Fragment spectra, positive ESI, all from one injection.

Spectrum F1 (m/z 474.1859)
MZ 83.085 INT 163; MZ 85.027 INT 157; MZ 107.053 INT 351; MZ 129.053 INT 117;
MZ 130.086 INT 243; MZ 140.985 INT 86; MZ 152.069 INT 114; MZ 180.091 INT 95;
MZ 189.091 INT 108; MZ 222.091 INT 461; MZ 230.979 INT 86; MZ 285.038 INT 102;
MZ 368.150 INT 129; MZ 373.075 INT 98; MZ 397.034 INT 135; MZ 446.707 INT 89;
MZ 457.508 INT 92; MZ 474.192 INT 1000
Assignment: Low-mass fragments fit 83.085 C6H11+. Eluted at 0.9 min.

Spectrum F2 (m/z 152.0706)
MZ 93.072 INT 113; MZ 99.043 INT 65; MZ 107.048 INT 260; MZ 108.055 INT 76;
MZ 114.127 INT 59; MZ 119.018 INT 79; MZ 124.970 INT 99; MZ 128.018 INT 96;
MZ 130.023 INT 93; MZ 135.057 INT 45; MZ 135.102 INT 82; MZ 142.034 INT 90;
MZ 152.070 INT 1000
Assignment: The ion is C8H10NO2+. Eluted at 0.8 min.

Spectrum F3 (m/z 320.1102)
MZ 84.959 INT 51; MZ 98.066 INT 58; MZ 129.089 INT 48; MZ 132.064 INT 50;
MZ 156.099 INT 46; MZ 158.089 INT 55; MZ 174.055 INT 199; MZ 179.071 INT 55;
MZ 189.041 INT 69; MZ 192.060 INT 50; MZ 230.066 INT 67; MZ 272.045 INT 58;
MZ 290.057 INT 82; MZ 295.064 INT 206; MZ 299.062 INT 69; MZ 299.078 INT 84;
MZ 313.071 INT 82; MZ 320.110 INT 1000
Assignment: The ion is C14H19NNaO6+. This ion alone may not settle the call. Eluted at 0.8 min.

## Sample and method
Organism or sample type: Homo sapiens
Acquired on: impact
Sample metadata: material: feces; time: day 18; clinical group: healthy; extract: ethanol-water (9:1); method: C18 reverse phase, ESI positive, Maxis Impact HD
Title: Malawi Legume Study
Accession: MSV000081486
